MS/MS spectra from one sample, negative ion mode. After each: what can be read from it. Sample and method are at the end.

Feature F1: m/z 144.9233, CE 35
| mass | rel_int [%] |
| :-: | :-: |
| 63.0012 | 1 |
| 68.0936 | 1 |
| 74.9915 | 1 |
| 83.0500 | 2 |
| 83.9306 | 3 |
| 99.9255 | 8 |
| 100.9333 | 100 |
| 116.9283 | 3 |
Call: Likely inorganic or metal-containing ion. tR 13.3 min.

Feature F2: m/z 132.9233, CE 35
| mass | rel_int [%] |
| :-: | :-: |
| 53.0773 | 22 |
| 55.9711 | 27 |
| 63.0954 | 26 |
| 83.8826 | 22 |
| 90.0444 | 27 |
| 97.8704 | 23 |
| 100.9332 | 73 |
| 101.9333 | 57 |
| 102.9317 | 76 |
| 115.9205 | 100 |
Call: Likely inorganic or metal-containing ion. tR 13.3 min.

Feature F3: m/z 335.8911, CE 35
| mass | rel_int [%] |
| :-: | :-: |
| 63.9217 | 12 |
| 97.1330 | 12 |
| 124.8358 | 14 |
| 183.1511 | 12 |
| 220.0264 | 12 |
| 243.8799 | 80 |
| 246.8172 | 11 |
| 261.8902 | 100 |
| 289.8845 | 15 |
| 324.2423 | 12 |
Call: Likely inorganic or metal-containing ion. tR 13.3 min.

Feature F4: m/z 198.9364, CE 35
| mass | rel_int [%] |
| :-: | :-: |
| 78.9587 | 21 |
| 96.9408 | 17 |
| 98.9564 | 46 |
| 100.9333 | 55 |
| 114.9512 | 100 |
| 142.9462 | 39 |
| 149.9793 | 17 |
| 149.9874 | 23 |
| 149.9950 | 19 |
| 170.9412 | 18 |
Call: Likely inorganic or metal-containing ion. tR 13.3 min.

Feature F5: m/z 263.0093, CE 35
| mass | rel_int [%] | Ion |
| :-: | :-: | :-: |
| 62.9638 | 71 |  |
| 80.9744 | 70 | H2O3P- |
| 104.9288 | 10 |  |
| 122.8478 | 5 |  |
| 150.1765 | 5 |  |
| 167.9778 | 6 |  |
| 199.0374 | 100 |  |
| 200.7987 | 5 |  |
| 244.9986 | 9 | C5H11O7P2- |
| 263.0090 | 10 | C5H13O8P2- (precursor) |
Call: Best ion formula, uncertain: C5H13O8P2-. tR 13.3 min.

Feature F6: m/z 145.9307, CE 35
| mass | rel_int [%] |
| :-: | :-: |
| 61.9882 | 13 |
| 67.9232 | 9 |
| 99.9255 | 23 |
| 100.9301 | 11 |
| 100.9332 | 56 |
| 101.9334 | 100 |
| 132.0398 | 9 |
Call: Likely inorganic or metal-containing ion. tR 13.3 min.

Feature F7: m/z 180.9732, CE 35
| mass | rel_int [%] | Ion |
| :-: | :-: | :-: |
| 60.0066 | 7 |  |
| 76.9195 | 7 |  |
| 92.9197 | 23 |  |
| 92.9935 | 56 |  |
| 112.9853 | 100 | C2F3O2- |
| 116.9093 | 6 |  |
| 136.9834 | 38 | C2HF3NaO2- |
| 167.1094 | 7 |  |
Call: Likely Trifluoroacetic acid, O=C(O)C(F)(F)F (C2HF3O2, [M-H+HCOONa]-). Another ion of the same compound would help confirm this. The spectrum may be mixed. tR 13.3 min.

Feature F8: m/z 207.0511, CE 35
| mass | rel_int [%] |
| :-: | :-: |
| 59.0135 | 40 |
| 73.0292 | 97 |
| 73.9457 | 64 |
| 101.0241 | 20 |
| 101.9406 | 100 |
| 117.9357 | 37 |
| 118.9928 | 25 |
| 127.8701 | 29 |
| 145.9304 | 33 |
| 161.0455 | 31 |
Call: Ion formula C7H11O7-; adduct and structure open. Some main peaks are unassigned, so the spectrum may be mixed. tR 13.3 min.

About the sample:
Species: Homo sapiens
MS platform: Thermo Fusion Tribrid Orbitrap
Run details: treatment: none (non-IBD control); clinical group: non-IBD control; material: colon biopsy; factor: Control; sample source: Biopsy; chromatography: Reversed phase; ACQUITY UPLC CSH C18 (100 x 1 mm, 1.7 um)
Dataset: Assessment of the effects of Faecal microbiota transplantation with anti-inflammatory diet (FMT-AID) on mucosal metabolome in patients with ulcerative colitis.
